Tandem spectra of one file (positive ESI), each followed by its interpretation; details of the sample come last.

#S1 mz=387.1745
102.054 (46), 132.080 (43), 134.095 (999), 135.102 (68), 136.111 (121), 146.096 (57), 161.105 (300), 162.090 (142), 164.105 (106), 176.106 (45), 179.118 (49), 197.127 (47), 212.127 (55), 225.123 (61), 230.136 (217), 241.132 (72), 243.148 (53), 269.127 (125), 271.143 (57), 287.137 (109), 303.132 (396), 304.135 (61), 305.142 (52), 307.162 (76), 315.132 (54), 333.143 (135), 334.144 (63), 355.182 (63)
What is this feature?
Precursor loses 3 H2O to 333.143. Fragments with one fitting formula: 146.096 C10H12N+. Candidate ion formulas, none certain: C17H27N2O8+, score 0.14. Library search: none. Observed at 1.3 min.

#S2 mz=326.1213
116.070 (106, C5H10NO2+), 120.079 (87, C8H10N+), 127.038 (98, C6H7O3+), 135.041 (107), 136.070 (92), 145.024 (102), 148.074 (304, C9H10NO+), 149.080 (96), 150.053 (97, C8H8NO2+), 163.038 (999, C9H7O3+), 164.042 (110), 166.086 (302, C9H12NO2+), 167.087 (95), 174.089 (103, C11H12NO+), 176.119 (110), 178.084 (94, C10H12NO2+), 194.083 (122), 208.097 (84, C11H14NO3+), 225.067 (87), 226.083 (88, C14H12NO2+), 232.093 (92), 243.075 (98), 244.093 (113), 262.105 (231, C14H16NO4+), 280.117 (822, C14H18NO5+), 281.120 (170), 308.112 (104, C15H18NO6+), 324.143 (149)
Which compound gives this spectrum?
Likely formula C15H19NO7 ([M+H]+, ion C15H20NO7+). Observed at 1.9 min.

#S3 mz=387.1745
84.045 (81, C4H6NO+), 86.097 (177, C5H12N+), 97.029 (200, C5H5O2+), 132.102 (414, C6H14NO2+), 136.074 (77, C8H10NO+), 144.102 (63, C7H14NO2+), 155.081 (58, C7H11N2O2+), 156.072 (74), 162.052 (119), 163.038 (70, C9H7O3+), 164.069 (231, C9H10NO2+), 164.107 (106, C10H14NO+), 173.090 (79, C7H13N2O3+), 173.128 (69, C8H17N2O2+), 180.064 (80, C9H10NO3+), 192.065 (999, C10H10NO3+), 193.071 (75), 197.096 (82, C14H13O+), 197.127 (454, C10H17N2O2+), 198.126 (62, C14H16N+), 209.129 (62, C11H17N2O2+), 210.074 (66, C10H12NO4+), 228.083 (61), 243.130 (514, C11H19N2O4+), 253.113 (90), 275.139 (83, C15H19N2O3+), 321.142 (176, C16H21N2O5+), 351.154 (87, C17H23N2O6+)
Which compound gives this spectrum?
Ion formula probably C17H27N2O8+. Observed at 1.9 min.

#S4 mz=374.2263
70.068 (24), 86.096 (145, C5H12N+), 95.061 (279, C5H7N2+), 96.064 (22), 110.071 (32), 112.087 (417, C5H10N3+), 113.090 (59), 129.101 (35), 130.050 (27), 136.074 (58, C8H10NO+), 139.083 (26), 148.068 (59), 150.089 (90, C9H12NO+), 152.068 (48), 156.074 (30), 166.083 (49), 169.133 (28), 189.086 (28), 192.150 (57), 194.079 (24), 199.180 (61, C11H23N2O+), 210.159 (999, C11H20N3O+), 211.161 (224), 221.042 (22), 244.084 (92), 251.123 (26), 261.145 (81), 271.108 (51)
Which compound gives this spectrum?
Ion formula probably C17H32N3O6+. The call may need more than this one scan. Observed at 1.7 min.

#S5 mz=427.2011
135.079 (78, C9H11O+), 145.028 (145, C9H5O2+), 150.090 (210, C9H12NO+), 159.080 (62, C11H11O+), 161.094 (64, C11H13O+), 163.038 (254, C9H7O3+), 175.073 (100, C11H11O2+), 175.110 (62, C12H15O+), 177.053 (999, C10H9O3+), 178.056 (96), 180.102 (71, C10H14NO2+), 187.109 (102, C13H15O+), 193.083 (66), 198.112 (129, C10H16NO3+), 201.125 (84, C14H17O+), 203.105 (127, C13H15O2+), 211.110 (61, C15H15O+), 216.122 (370, C10H18NO4+), 217.122 (100, C14H17O2+), 229.120 (97, C15H17O2+), 247.131 (182, C15H19O3+), 248.114 (100, C10H18NO6+), 265.141 (550), 266.145 (111), 343.162 (439, C19H23N2O4+), 344.168 (73), 373.173 (97, C20H25N2O5+), 391.182 (125, C20H27N2O6+)
Annotation?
Likely formula C20H30N2O8 ([M+H]+, ion C20H31N2O8+). This scan alone may not settle the call. Observed at 2.0 min.
Possible structures for C20H30N2O8 [M+H]+ (probability): COc1cc(C=CC(=O)NCCCCNCC(=O)C(O)C(O)C(O)CO)ccc1O (in silico), p=17% | something else, p=83%

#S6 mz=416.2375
95.061 (163, C5H7N2+), 112.087 (270, C5H10N3+), 236.175 (82, C13H22N3O+), 254.185 (999, C13H24N3O2+), 255.187 (158), 416.238 (24, C19H34N3O7+ (precursor))
Which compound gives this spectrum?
Likely formula C19H33N3O7 ([M+H]+, ion C19H34N3O7+). Observed at 1.4 min.

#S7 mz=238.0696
80.051 (115, C5H6N+), 94.066 (52, C6H8N+), 95.048 (85, C6H7O+), 104.049 (284, C7H6N+), 105.058 (235), 106.065 (413, C7H8N+), 108.044 (999, C6H6NO+), 110.068 (135), 113.021 (139), 120.044 (255, C7H6NO+), 122.059 (167, C7H8NO+), 124.038 (153, C6H6NO2+), 126.053 (83, C6H8NO2+), 132.043 (897, C8H6NO+), 133.051 (326, C5H9O4+), 134.059 (440, C8H8NO+), 136.037 (71), 138.054 (51, C7H8NO2+), 148.037 (335, C8H6NO2+), 148.074 (50, C9H10NO+), 149.048 (67), 149.070 (85), 150.055 (545, C8H8NO2+), 151.054 (63), 156.075 (49), 160.037 (220, C9H6NO2+), 164.070 (164, C9H10NO2+), 178.051 (133, C9H8NO3+)
What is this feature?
Likely formula C11H11NO5 ([M+H]+, ion C11H12NO5+). Observed at 1.6 min.

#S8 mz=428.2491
86.097 (57, C5H12N+), 120.080 (228, C8H10N+), 129.100 (69), 130.050 (156, C5H8NO3+), 137.061 (77), 145.026 (97), 147.076 (459, C5H11N2O3+), 150.094 (53), 153.060 (67), 155.118 (84, C8H15N2O+), 157.133 (110, C8H17N2O+), 166.084 (64, C9H12NO2+), 167.118 (56, C9H15N2O+), 177.054 (343, C10H9O3+), 178.056 (71), 183.112 (181, C9H15N2O2+), 201.120 (81), 227.101 (69, C10H15N2O4+), 231.169 (57, C11H23N2O3+), 244.128 (999, C10H18N3O4+), 245.132 (134), 250.147 (63, C8H20N5O4+), 266.149 (60, C13H20N3O3+), 279.173 (59), 312.153 (88, C14H22N3O5+), 345.142 (69), 345.181 (53), 409.168 (56)
Which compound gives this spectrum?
Likely formula C19H33N5O6 ([M+H]+, ion C19H34N5O6+). This scan alone may not settle the call. Observed at 1.2 min.
Possible structures for C19H33N5O6 [M+H]+ (probability): CCC(C)C(NC(=O)C(C)N)C(=O)N1CCCC1C(=O)NC(CCC(N)=O)C(=O)O (in silico), p=8% | CC(C)CC(NC(=O)C(C)N)C(=O)N1CCCC1C(=O)NC(CCC(N)=O)C(=O)O (in silico), p=6% | something else, p=86%

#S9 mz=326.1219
98.097 (130, C6H12N+), 110.069 (76), 120.082 (305, C8H10N+), 121.082 (85), 131.079 (216), 132.082 (96), 135.044 (104, C8H7O2+), 144.080 (999, C10H10N+), 145.083 (813), 148.074 (139, C9H10NO+), 152.070 (99, C8H10NO2+), 156.079 (80, C11H10N+), 163.037 (606, C9H7O3+), 166.084 (205, C9H12NO2+), 174.075 (140, C7H12NO4+), 175.120 (116), 176.091 (112, C7H14NO4+), 186.109 (104), 192.067 (76), 213.122 (147), 236.122 (90), 252.117 (102), 260.128 (91), 265.085 (82), 280.118 (453, C14H18NO5+), 281.121 (101), 289.121 (81), 308.115 (81)
Which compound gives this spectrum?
Likely formula C15H19NO7 ([M+H]+, ion C15H20NO7+). This scan alone may not settle the call. Observed at 1.4 min.

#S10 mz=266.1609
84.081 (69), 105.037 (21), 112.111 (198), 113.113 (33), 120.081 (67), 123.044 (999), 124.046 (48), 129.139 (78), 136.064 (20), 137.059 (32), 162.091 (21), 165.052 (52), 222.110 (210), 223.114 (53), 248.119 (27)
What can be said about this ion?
Fragments with one fitting formula: 129.139 C7H17N2+, 112.111 C7H14N+, 84.081 C5H10N+. No formula scored well. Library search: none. Observed at 1.7 min.

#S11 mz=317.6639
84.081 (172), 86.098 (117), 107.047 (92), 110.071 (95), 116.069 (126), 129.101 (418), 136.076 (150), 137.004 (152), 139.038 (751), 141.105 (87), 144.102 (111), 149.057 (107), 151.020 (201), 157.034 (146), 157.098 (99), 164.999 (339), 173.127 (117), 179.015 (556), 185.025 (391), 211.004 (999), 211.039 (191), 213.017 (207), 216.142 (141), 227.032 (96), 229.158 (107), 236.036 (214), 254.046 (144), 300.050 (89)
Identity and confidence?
Fragments with one fitting formula: 116.069 C5H10NO2+, 86.098 C5H12N+, 84.081 C5H10N+. Possible markers: 84.081 (lysine or pipecolate immonium). No formula scored well. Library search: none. Observed at 1.4 min.

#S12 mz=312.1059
84.044 (151, C4H6NO+), 106.066 (115, C7H8N+), 116.071 (134, C5H10NO2+), 132.080 (374, C9H10N+), 134.058 (188, C8H8NO+), 136.075 (338, C8H10NO+), 148.076 (248, C9H10NO+), 152.069 (636, C8H10NO2+), 153.072 (141), 158.081 (486, C7H12NO3+), 160.074 (195, C10H10NO+), 162.053 (170, C9H8NO2+), 174.054 (155, C10H8NO2+), 174.091 (181, C11H12NO+), 175.062 (222), 176.068 (114, C10H10NO2+), 178.080 (107), 180.063 (145, C9H10NO3+), 190.086 (134, C11H12NO2+), 192.066 (124, C10H10NO3+), 192.101 (344, C11H14NO2+), 194.079 (203, C10H12NO3+), 202.085 (221, C12H12NO2+), 220.093 (291), 236.092 (110, C12H14NO4+), 248.090 (234, C13H14NO4+), 266.101 (999, C13H16NO5+), 284.110 (173, C13H18NO6+)
Which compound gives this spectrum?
Likely formula C14H17NO7 ([M+H]+, ion C14H18NO7+). Observed at 1.2 min.

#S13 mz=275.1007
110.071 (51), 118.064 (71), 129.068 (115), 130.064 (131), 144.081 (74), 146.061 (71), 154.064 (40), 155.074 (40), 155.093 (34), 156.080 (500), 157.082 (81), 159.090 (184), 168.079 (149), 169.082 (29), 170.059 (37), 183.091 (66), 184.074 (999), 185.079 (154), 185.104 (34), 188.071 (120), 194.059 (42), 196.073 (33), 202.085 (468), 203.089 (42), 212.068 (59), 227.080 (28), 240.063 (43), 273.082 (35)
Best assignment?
Candidate ion formulas, none certain: C14H15N2O4+, score 0.83. The first would be C14H14N2O4 as [M+H]+. If C14H15N2O4+: main product ions: 240.063 C14H10NO3+, 212.068 C13H10NO2+, 202.085 C12H12NO2+, 194.059 C13H8NO+, 188.071 C11H10NO2+, 184.074 C12H10NO+, 183.091 C12H11N2+, 168.079 C12H10N+, 159.090 C10H11N2+, 156.080 C11H10N+, 146.061 C9H8NO+, 144.081 C10H10N+, 130.064 C9H8N+, 129.068 C10H9+, 118.064 C8H8N+. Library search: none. Observed at 1.7 min.

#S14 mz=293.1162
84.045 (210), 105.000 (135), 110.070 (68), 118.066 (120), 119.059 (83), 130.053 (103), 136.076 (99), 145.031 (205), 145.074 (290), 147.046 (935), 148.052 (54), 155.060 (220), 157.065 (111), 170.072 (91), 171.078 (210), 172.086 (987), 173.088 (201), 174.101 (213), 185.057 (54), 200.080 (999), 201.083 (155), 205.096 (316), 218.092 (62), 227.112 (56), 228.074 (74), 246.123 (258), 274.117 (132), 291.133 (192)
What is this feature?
Likely calcium adduct ion: CaC13H21N2O3+. Observed at 1.3 min.

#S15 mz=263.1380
70.066 (999, C4H8N+), 71.070 (63), 84.045 (69, C4H6NO+), 84.082 (22), 86.097 (225, C5H12N+), 91.055 (23), 98.062 (24), 103.055 (35), 104.054 (59), 120.080 (206, C8H10N+), 130.049 (23), 133.033 (27), 134.061 (24), 144.079 (33), 146.062 (24), 147.066 (21), 148.075 (32), 150.059 (77), 158.093 (21), 160.077 (29), 166.085 (50, C9H12NO2+), 247.107 (21), 263.138 (65, C14H19N2O3+ (precursor))
What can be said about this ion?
Likely Prolylyphenylalanine, O=C(O)C(Cc1ccccc1)NC(=O)C1CCCN1 or a close isomer (C14H18N2O3, [M+H]+). Class: Carboxylic acids and derivatives. Observed at 1.3 min.
Possible structures for C14H18N2O3 [M+H]+ (probability): Prolylyphenylalanine, O=C(O)C(Cc1ccccc1)NC(=O)C1CCCN1, p=74% | something else, p=26%

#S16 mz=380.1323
111.043 (44, C6H7O2+), 120.042 (110, C7H6NO+), 122.060 (41, C7H8NO+), 127.037 (40, C6H7O3+), 136.074 (40, C8H10NO+), 144.068 (47), 148.076 (36), 149.056 (38), 152.070 (37), 158.079 (48, C7H12NO3+), 173.126 (52), 176.069 (72, C10H10NO2+), 182.081 (163, C9H12NO3+), 204.064 (41, C11H10NO3+), 205.049 (212, C11H9O4+), 206.049 (47), 218.082 (37), 219.080 (33), 236.090 (797, C12H14NO4+), 237.094 (98), 254.100 (999, C12H16NO5+), 255.101 (166), 268.081 (56, C12H14NO6+), 282.092 (55), 360.105 (34), 362.122 (97, C18H20NO7+), 378.120 (128), 380.132 (89, C18H22NO8+ (precursor))
Best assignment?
Ion formula probably C18H22NO8+. Observed at 1.2 min.

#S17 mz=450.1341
74.007 (256, C2H4NS+), 85.030 (160, C4H5O2+), 91.054 (179, C7H7+), 99.027 (223, C5H7S+), 116.052 (632, C5H10NS+), 124.039 (107, C6H6NO2+), 127.020 (999, C6H7OS+), 128.022 (129), 129.064 (137, C5H9N2O2+), 130.049 (273, C5H8NO3+), 140.032 (152), 145.051 (182), 172.004 (346, C6H6NO3S+), 174.019 (137), 177.031 (175), 178.052 (127, C6H12NO3S+), 190.016 (152, C6H8NO4S+), 214.052 (719, C9H12NO3S+), 231.078 (314), 263.027 (637), 273.089 (698), 274.091 (108), 280.053 (294), 306.075 (132), 347.114 (141), 360.117 (209, C14H22N3O6S+), 409.096 (334), 447.171 (104)
What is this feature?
[M+H]+ of C17H27N3O7S2; a weak lead is CC=CSCC(NC(=O)CCC(N)C(=O)O)C(=O)NC(CS(=O)C=CC)C(=O)O or something close to it. Observed at 2.0 min.

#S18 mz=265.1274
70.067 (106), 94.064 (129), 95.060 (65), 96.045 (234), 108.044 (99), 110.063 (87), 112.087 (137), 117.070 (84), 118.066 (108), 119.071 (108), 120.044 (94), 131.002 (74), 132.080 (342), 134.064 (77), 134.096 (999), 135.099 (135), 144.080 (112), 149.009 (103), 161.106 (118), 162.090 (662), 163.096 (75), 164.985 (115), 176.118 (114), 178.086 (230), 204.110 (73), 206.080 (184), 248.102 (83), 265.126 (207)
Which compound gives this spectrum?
Candidate ion formulas, none certain: C12H17N4O3+, score 0.86. The first would be C12H16N4O3 as [M+H]+. If C12H17N4O3+: fragments: 248.102 C12H14N3O3+, 206.080 C11H12NO3+, 178.086 C10H12NO2+, 176.118 C10H14N3+, 162.090 C10H12NO+, 161.106 C10H13N2+, 144.080 C10H10N+, 134.096 C9H12N+, 132.080 C9H10N+, 120.044 C7H6NO+, 119.071 C5H11O3+, 118.066 C8H8N+, 117.070 C9H9+, 112.087 C5H10N3+, 108.044 C6H6NO+, 96.045 C5H6NO+, 95.060 C5H7N2+, 94.064 C6H8N+. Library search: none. Observed at 1.5 min.

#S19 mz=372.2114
84.044 (44, C4H6NO+), 84.082 (57, C5H10N+), 86.096 (84, C5H12N+), 95.061 (308, C5H7N2+), 112.085 (333, C5H10N3+), 113.081 (26), 129.101 (96, C6H13N2O+), 130.051 (25), 130.102 (24), 136.074 (60, C8H10NO+), 148.059 (31), 150.090 (49, C9H12NO+), 152.069 (25), 187.106 (40, C8H15N2O3+), 192.144 (64), 194.080 (34), 196.055 (36), 210.159 (999, C11H20N3O+), 211.162 (175), 221.045 (78), 222.047 (27), 225.104 (37), 240.132 (25), 259.111 (24), 271.103 (53), 317.064 (36), 370.183 (29), 372.212 (51, C17H30N3O6+ (precursor))
What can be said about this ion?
Likely formula C17H29N3O6 ([M+H]+, ion C17H30N3O6+). Observed at 1.7 min.
Possible structures for C17H29N3O6 [M+H]+ (probability): CCCCCC(=O)NCCc1cncn1C1OC(CO)C(O)C(O)C1O (in silico), p=13% | something else, p=87%

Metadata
Source given for the study: food metagenome
MS platform: maXis
Preparation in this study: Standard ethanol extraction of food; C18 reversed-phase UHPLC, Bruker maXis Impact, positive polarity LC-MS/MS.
This injection: method: C18 RP-UHPLC, maXis Impact, positive LC-MS/MS; extract: ethanol; material: Peanut_butter
Data set: GFOP - Food - Plate13 complex
